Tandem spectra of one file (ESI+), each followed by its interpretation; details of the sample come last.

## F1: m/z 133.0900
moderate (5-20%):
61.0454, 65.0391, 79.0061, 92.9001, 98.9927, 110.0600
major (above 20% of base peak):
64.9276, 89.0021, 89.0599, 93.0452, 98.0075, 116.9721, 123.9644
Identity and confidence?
Small ions: 65.0391 C5H5+. No formula scored well. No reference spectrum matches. It comes off at 562 s.

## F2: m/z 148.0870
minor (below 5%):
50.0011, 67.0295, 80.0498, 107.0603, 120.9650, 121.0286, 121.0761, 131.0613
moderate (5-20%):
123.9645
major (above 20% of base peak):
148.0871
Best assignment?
The ion is C8H10N3+. It comes off at 563 s.

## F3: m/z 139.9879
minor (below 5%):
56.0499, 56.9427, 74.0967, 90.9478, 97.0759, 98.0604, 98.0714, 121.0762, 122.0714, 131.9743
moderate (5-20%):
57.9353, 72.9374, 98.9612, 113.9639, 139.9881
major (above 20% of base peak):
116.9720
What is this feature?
Likely inorganic or metal-containing ion. It comes off at 566 s.

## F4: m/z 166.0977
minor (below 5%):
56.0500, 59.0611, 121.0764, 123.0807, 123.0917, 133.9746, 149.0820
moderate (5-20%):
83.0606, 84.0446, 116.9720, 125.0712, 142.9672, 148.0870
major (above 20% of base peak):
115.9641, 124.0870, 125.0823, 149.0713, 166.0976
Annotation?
C8H12N3O+; most likely C8H11N3O as [M+H]+. No structure assigned. It comes off at 570 s.
Assigned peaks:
  83.0606: C4H7N2+ (C4H5NO lost)
  84.0446: C4H6NO+ (C4H6N2 lost)
  124.0870: C6H10N3+ (C2H2O lost)
  125.0712: C6H9N2O+ (C2H3N lost)
  148.0870: C8H10N3+ (H2O lost)
  149.0713: C8H9N2O+ (NH3 lost)
  166.0976: C8H12N3O+ (precursor)

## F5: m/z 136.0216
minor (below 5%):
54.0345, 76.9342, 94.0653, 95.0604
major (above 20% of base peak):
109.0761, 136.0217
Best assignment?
No formula scored well. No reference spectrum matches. It comes off at 571 s.

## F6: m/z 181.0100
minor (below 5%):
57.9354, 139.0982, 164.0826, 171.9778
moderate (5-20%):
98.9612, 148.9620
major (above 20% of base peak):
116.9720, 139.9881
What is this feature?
Likely inorganic or metal-containing ion. It comes off at 577 s.

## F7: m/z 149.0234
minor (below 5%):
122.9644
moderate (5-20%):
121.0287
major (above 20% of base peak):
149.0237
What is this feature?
The ion is C8H5O3+. This scan alone may not settle the call. It comes off at 581 s.
Assigned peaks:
  121.0287: C7H5O2+ (CO lost)
  149.0237: C8H5O3+ (precursor)

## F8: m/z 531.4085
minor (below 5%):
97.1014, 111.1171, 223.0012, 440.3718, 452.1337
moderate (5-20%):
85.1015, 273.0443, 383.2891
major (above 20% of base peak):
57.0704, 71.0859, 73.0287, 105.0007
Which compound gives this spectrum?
[M+H]+ of C30H58O5S; probably CCCCCCCCCCCCOC(=O)CCSCCC(=O)OCCCCCCC(O)CCCCC or a near isomer. Class: Carboxylic acids and derivatives. It comes off at 582 s.
Candidates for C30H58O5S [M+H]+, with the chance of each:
  Didodecyl 3,3'-sulphinylbispropionate, CCCCCCCCCCCCOC(=O)CC[S+]([O-])CCC(=O)OCCCCCCCCCCCC 30%
  CCCCCCCCCCCCOC(=O)CCSCCC(=O)OCCCCCCC(O)CCCCC 5%
  CCCCCCCCCCCCOC(=O)CCSCC(O)C(=O)OCCCCCCCCCCCC 4%
  CC(C)CCCCCCCCCOC(=O)CC[S+]([O-])CCC(=O)OCCCCCCCCCC(C)C (in silico) 3%
  CCCCCCCCCCCCOC(=O)CCSCCC(=O)OCCCCCCCCCCCCO (in silico) 3%
  other 55%
Assigned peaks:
  57.0704: C4H9+
  71.0859: C5H11+
  73.0287: C3H5O2+
  85.1015: C6H13+
  97.1014: C7H13+
  105.0007: C3H5O2S+
  111.1171: C8H15+

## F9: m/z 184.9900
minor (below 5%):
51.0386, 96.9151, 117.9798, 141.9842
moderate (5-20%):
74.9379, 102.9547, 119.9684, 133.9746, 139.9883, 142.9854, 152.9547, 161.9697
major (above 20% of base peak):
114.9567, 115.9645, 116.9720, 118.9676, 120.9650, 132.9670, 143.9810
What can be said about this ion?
Likely inorganic or metal-containing ion. It comes off at 583 s.

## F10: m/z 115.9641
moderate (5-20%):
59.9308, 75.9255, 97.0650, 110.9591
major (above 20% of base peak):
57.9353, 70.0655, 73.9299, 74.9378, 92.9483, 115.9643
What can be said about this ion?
Likely inorganic or metal-containing ion. It comes off at 584 s.

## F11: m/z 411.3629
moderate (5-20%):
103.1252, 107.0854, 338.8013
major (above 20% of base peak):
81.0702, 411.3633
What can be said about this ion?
Best ion formula, uncertain: C29H47O+. This scan alone may not settle the call. It comes off at 584 s.
Candidates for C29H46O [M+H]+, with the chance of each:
  Stigmasta-3,5-dien-7-one, CCC(CCC(C)C1CCC2C3C(=O)C=C4C=CCCC4(C)C3CCC12C)C(C)C 30%
  CCCCCC1CCC(C2CCC(c3ccc(C4CCC(O)CC4)cc3)CC2)CC1 4%
  stigmast-1,4-dien-3-one, CCC(CCC(C)C1CCC2C3CCC4=CC(=O)C=CC4(C)C3CCC12C)C(C)C 3%
  CCC(CCC(C)C1CCC2C3CC=C4CC(=O)C=CC4(C)C3CCC12C)C(C)C 3%
  CCC(CCC(C)C1CCC2C3CC(=O)C4=CC=CCC4(C)C3CCC12C)C(C)C 3%
  other 57%
Assigned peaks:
  81.0702: C6H9+
  107.0854: C8H11+
  411.3633: C29H47O+ (precursor)

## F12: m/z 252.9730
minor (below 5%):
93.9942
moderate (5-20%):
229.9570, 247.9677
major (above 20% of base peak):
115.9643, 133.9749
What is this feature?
Likely inorganic or metal-containing ion. It comes off at 585 s.

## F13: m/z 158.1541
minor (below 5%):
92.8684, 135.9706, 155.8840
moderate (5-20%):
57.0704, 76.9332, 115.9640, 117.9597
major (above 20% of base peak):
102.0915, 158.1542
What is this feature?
C9H20NO+; most likely C9H19NO as [M+H]+. No structure assigned. It comes off at 587 s.
Assigned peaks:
  57.0704: C4H9+ (C5H11NO lost)
  102.0915: C5H12NO+ (C4H8 lost)
  158.1542: C9H20NO+ (precursor)

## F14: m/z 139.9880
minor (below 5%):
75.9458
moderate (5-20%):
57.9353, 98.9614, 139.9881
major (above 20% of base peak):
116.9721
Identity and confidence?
Likely inorganic or metal-containing ion. It comes off at 596 s.

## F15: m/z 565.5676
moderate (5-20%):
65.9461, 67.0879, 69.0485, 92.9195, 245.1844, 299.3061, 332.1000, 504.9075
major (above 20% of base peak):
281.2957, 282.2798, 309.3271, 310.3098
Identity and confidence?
[M+H]+ of C36H72N2O2; probably N-[2-(hexadecanoylamino)ethyl]octadecanamide, CCCCCCCCCCCCCCCCCC(=O)NCCNC(=O)CCCCCCCCCCCCCCC or a near isomer. It comes off at 601 s.
Candidates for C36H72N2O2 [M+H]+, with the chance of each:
  N-[2-(hexadecanoylamino)ethyl]octadecanamide, CCCCCCCCCCCCCCCCCC(=O)NCCNC(=O)CCCCCCCCCCCCCCC 72%
  other 28%
Assigned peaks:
  281.2957: C18H37N2+
  282.2798: C18H36NO+
  299.3061: C18H39N2O+
  309.3271: C20H41N2+
  310.3098: C20H40NO+

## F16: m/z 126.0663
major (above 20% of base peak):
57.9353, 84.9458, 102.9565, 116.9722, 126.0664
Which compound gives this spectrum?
Best ion formula, uncertain: C5H8N3O+. Some main peaks are unassigned, so the spectrum may be mixed. It comes off at 603 s.

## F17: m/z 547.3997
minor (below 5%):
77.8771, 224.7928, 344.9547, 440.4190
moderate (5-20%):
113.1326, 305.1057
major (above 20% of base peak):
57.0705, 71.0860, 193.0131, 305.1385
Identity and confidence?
C33H55O6+; most likely C33H54O6 as [M+H]+. No structure assigned. Class: Benzene and substituted derivatives. It comes off at 607 s.
Candidates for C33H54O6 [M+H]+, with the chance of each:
  Tris(2-ethylhexyl)trimellitate, CCCCC(CC)COC(=O)c1ccc(C(=O)OCC(CC)CCCC)c(C(=O)OCC(CC)CCCC)c1 30%
  tris(6-methylheptyl) benzene-1,2,4-tricarboxylate, CC(C)CCCCCOC(=O)c1ccc(C(=O)OCCCCCC(C)C)c(C(=O)OCCCCCC(C)C)c1 12%
  trioctyl benzene-1,2,4-tricarboxylate, CCCCCCCCOC(=O)c1ccc(C(=O)OCCCCCCCC)c(C(=O)OCCCCCCCC)c1 11%
  tris(2-ethylhexyl) benzene-1,2,3-tricarboxylate, CCCCC(CC)COC(=O)c1cccc(C(=O)OCC(CC)CCCC)c1C(=O)OCC(CC)CCCC 4%
  tris(6-methylheptyl) benzene-1,2,3-tricarboxylate, CC(C)CCCCCOC(=O)c1cccc(C(=O)OCCCCCC(C)C)c1C(=O)OCCCCCC(C)C 4%
  other 39%
Assigned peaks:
  57.0705: C4H9+
  71.0860: C5H11+
  113.1326: C8H17+
  193.0131: C9H5O5+
  305.1385: C17H21O5+

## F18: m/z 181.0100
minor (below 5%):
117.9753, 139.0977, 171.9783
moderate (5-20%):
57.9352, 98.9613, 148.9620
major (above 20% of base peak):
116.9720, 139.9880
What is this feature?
Likely inorganic or metal-containing ion. It comes off at 608 s.

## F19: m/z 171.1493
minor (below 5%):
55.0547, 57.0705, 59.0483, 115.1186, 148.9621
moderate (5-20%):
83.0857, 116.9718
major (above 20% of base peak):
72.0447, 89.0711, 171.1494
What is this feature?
C9H19N2O+; most likely C9H18N2O as [M+H]+. No structure assigned. It comes off at 611 s.
Candidates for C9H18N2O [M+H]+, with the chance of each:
  3-Cyclohexyl-1,1-dimethylurea, CN(C)C(=O)NC1CCCCC1 22%
  other 78%
Assigned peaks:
  72.0447: C3H6NO+ (C6H13N lost)
  83.0857: C6H11+ (C3H8N2O lost)
  89.0711: C3H9N2O+ (C6H10 lost)
  171.1494: C9H19N2O+ (precursor)

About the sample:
Organism or sample type: Homo sapiens
Acquired on: Q Exactive
Sample metadata: material: saliva; time: 16:00 h; extract: 80% methanol
Study: SEED - Saliva Dataset
Accession: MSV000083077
